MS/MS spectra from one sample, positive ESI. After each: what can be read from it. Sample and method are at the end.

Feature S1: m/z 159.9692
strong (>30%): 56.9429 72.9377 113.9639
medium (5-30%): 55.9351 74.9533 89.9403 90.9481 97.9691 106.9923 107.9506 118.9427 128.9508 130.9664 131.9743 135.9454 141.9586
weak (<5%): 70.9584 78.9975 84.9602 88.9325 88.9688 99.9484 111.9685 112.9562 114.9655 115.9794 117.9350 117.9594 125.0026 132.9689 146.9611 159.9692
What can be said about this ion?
Likely inorganic or metal-containing ion. Confidence 0.80. Observed at 422 s.

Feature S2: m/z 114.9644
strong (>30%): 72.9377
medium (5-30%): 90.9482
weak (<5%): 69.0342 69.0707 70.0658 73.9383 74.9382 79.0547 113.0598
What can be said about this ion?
Likely inorganic or metal-containing ion. Confidence 0.80. Observed at 424 s.

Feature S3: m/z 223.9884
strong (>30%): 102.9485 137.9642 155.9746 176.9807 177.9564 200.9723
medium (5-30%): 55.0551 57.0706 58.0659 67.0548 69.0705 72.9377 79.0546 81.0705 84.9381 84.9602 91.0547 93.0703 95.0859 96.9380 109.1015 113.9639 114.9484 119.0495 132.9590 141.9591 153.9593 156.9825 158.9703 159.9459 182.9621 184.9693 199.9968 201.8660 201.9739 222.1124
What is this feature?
Likely inorganic or metal-containing ion. Confidence 0.65. Observed at 432 s.

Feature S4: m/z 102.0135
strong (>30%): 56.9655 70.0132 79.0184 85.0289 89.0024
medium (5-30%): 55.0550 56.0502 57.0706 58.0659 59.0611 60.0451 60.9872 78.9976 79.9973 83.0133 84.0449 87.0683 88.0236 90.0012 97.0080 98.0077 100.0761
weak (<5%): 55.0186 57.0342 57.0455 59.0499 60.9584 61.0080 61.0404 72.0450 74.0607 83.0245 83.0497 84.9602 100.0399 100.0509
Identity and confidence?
No formula scored well. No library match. Observed at 426 s.

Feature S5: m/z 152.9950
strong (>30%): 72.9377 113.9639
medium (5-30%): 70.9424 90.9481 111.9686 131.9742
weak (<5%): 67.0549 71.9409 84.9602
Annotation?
Likely inorganic or metal-containing ion. Confidence 0.80. Observed at 433 s.

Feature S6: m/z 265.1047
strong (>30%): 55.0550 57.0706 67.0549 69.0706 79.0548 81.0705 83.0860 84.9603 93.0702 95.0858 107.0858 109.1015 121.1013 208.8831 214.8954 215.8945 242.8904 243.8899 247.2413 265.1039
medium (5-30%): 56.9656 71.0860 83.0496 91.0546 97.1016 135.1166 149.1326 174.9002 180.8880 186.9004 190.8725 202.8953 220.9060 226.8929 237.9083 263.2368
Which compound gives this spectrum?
Best ion formula, uncertain: C12H18NaO5+. Confidence 0.72. Observed at 432 s.
Fragment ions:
  265.1039 = precursor
  135.1166 = C10H15+
  121.1013 = C9H13+
  109.1015 = C8H13+
  107.0858 = C8H11+
  97.1016 = C7H13+
  95.0858 = C7H11+
  93.0702 = C7H9+
  91.0546 = C7H7+
  83.0860 = C6H11+
  83.0496 = C5H7O+
  81.0705 = C6H9+
  79.0548 = C6H7+
  71.0860 = C5H11+
  69.0706 = C5H9+
  67.0549 = C5H7+
  57.0706 = C4H9+
  55.0550 = C4H7+

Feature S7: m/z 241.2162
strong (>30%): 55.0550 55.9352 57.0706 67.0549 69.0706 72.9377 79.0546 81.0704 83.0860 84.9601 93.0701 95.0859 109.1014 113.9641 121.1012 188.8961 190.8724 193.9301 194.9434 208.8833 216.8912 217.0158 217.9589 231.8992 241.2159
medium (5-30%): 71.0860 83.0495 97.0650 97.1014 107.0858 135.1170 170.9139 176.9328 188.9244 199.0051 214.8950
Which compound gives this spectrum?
A weak lead: FA 15:1, C15H28O2, [M+H]+. Observed at 422 s.

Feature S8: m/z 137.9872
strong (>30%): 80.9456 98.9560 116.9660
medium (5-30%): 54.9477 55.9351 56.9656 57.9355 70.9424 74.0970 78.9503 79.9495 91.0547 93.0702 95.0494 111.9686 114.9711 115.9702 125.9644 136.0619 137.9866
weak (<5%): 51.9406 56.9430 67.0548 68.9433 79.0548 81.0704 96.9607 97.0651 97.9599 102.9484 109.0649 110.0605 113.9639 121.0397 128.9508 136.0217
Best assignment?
Likely inorganic or metal-containing ion. This scan alone may not settle the call. Confidence 0.78. Observed at 425 s.

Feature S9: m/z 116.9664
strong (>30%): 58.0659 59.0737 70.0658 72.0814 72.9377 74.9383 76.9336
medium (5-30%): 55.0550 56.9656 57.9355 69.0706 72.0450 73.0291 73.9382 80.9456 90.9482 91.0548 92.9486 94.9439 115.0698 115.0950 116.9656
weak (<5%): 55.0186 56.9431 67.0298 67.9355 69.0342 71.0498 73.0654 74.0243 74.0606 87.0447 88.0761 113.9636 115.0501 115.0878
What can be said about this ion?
No formula scored well. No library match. Observed at 429 s.

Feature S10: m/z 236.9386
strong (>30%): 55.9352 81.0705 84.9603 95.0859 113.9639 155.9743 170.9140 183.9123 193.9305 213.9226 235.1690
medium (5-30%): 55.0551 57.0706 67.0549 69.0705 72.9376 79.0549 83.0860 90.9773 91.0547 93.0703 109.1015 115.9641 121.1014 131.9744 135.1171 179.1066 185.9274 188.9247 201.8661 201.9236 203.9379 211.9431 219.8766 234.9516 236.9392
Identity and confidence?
Likely inorganic or metal-containing ion. Confidence 0.80. Observed at 427 s.

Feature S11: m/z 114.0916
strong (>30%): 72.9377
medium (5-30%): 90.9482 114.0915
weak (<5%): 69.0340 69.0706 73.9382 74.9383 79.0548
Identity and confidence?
Best ion formula, uncertain: C6H12NO+. Much of the strong signal is not assigned to this ion. Observed at 426 s.

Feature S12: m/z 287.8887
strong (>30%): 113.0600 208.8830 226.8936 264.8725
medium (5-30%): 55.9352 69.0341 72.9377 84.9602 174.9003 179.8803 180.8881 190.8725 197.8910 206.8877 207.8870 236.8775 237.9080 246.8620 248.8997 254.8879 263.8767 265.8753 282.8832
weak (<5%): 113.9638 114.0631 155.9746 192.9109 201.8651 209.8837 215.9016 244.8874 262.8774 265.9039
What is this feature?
Likely inorganic or metal-containing ion. Confidence 0.80. Observed at 421 s.

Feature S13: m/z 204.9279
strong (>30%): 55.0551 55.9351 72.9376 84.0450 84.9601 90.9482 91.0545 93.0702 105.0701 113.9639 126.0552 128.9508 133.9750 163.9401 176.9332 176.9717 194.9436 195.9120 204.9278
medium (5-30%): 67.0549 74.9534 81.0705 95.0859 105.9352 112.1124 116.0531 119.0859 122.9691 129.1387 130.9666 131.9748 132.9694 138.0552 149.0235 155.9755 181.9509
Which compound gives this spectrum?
Neutral losses: CO to 176.9332. No formula scored well. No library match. Observed at 422 s.

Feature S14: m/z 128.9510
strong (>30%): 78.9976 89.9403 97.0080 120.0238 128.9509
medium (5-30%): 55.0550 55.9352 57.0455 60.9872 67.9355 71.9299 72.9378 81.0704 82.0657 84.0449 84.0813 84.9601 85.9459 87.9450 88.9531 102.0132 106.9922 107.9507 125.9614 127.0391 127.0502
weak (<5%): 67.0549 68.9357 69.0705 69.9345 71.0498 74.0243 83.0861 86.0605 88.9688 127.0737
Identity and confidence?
Neutral losses: HNCO to 85.9459. No formula scored well. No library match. Observed at 421 s.

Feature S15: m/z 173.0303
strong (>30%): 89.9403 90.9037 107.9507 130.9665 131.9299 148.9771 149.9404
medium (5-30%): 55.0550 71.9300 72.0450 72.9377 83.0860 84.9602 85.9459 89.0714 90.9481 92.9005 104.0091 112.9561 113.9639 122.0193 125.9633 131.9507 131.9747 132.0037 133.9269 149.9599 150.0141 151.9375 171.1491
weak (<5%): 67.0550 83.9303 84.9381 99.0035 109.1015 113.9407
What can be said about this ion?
Likely inorganic or metal-containing ion. Confidence 0.80. Observed at 420 s.

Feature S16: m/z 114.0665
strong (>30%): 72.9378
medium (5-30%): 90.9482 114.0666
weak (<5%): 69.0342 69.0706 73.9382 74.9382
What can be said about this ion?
Best ion formula, uncertain: C4H8N3O+. Much of the strong signal is not assigned to this ion. Observed at 424 s.

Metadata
Acquired on: Q Exactive
Run type: pooled QC
Method: C8 column, positive mode, Q Exactive
Dataset: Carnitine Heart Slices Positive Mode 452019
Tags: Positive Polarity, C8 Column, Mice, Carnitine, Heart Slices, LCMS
